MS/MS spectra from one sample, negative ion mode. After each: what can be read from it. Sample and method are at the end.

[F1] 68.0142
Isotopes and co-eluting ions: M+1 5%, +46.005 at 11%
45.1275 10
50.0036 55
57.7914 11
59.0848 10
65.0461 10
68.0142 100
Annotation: C3H2NO-; most likely C3H3NO as [M-H]-. No structure assigned. Confidence 0.90. Retention time: 17.9 min. Collision energy 77.
Peaks: 68.0142 precursor; 50.0036 C3N- (loss of H2O)

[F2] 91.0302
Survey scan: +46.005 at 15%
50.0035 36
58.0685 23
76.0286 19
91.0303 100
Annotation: C5H3N2-; most likely C5H4N2 as [M-H]-. No structure assigned. Retention time: 17.9 min. Collision energy 77.

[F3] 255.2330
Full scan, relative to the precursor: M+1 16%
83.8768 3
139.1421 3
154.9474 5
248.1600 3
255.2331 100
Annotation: The ion is C16H31O2-. Retention time: 17.9 min. Collision energy 77.

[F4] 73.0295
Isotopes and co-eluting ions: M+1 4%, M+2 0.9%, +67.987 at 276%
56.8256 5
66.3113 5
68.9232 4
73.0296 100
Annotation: The ion is C3H5O2-. A better scan would help confirm this. Retention time: 17.9 min. Collision energy 77.

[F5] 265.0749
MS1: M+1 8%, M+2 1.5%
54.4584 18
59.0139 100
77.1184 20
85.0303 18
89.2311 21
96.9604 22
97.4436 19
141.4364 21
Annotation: C10H17O6S-; most likely C10H18O6S as [M-H]-. No structure assigned. A better scan would help confirm this. Confidence 0.73. Retention time: 17.9 min. Collision energy 77.
Peaks: 96.9604 HO4S- (loss of C10H16O2); 85.0303 C4H5O2- (loss of C6H12O4S); 59.0139 C2H3O2-

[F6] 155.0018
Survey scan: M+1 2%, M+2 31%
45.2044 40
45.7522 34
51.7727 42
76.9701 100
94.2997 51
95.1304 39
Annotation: The ion is C3H7O5S-. A better scan would help confirm this. Retention time: 17.9 min. Collision energy 77.

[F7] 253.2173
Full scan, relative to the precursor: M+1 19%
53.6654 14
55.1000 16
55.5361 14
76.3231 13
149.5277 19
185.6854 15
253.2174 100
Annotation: The ion is C16H29O2-. A better scan would help confirm this. Retention time: 17.9 min. Collision energy 77.

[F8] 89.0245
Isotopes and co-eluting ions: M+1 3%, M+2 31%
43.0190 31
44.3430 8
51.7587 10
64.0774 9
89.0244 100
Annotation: The ion is C3H5O3-. A better scan would help confirm this. Confidence 0.98. Retention time: 17.9 min. Collision energy 77.
Peaks: 89.0244 precursor; 43.0190 C2H3O- (loss of CH2O2)

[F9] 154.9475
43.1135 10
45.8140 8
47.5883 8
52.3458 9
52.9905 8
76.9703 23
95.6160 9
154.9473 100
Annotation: Best ion formula, uncertain: C2H3O4S2-. A better scan would help confirm this. The spectrum may be mixed. Retention time: 17.9 min. Collision energy 77.

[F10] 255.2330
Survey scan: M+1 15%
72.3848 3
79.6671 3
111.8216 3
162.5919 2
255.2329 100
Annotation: The ion is C16H31O2-. A better scan would help confirm this. Retention time: 17.9 min. Collision energy 77.

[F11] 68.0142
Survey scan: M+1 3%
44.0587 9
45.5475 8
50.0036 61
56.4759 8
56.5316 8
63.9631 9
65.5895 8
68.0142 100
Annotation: C3H2NO-; most likely C3H3NO as [M-H]-. No structure assigned. Confidence 0.91. Retention time: 17.9 min. Collision energy 77.
Peaks: 68.0142 precursor; 50.0036 C3N- (loss of H2O)

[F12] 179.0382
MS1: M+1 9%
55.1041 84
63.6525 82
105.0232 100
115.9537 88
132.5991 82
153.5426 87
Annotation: Best ion formula, uncertain: C6H11O4S-. This ion alone may not settle the call. Some main peaks are unassigned, so the spectrum may be mixed. Retention time: 17.9 min. Collision energy 77.

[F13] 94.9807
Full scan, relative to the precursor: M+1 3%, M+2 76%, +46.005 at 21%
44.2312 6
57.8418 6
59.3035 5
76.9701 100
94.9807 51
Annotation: The ion is CH3O3S-. A better scan would help confirm this. Confidence 0.98. Retention time: 17.9 min. Collision energy 77.
Peaks: 94.9807 precursor; 76.9701 CHO2S- (loss of H2O)
Possible structures for CH4O3S [M-H]- (probability): Methanesulfonic acid, CS(=O)(=O)O (26%); C=S(=O)(O)O (6%); hydroxymethanesulfinic acid, O=S(O)CO (3%); none of these (65%)

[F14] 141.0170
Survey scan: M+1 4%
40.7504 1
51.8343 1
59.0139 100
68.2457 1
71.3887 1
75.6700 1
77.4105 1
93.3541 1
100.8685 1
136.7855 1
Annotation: Best ion formula, uncertain: C4H6NaO4-. This ion alone may not settle the call. Confidence 0.84. Retention time: 17.9 min. Collision energy 77.
Peaks: 59.0139 C2H3O2- (loss of C2H3NaO2)

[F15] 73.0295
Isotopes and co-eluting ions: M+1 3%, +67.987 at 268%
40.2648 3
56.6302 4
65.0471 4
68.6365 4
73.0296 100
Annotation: Best ion formula, uncertain: C3H5O2-. A better scan would help confirm this. Retention time: 17.9 min. Collision energy 77.

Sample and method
Source: Escherichia coli
Instrument: Thermo Orbitrap Exploris 240
Preparation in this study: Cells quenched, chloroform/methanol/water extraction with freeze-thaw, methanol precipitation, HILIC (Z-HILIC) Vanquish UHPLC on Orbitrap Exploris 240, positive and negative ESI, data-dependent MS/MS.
Time: 2 h
Treatment: untreated growth control
Material: bacterial cell pellet
Strain: clinical isolate
Sample: sample source: E coli bacteria medium supernatant
Study: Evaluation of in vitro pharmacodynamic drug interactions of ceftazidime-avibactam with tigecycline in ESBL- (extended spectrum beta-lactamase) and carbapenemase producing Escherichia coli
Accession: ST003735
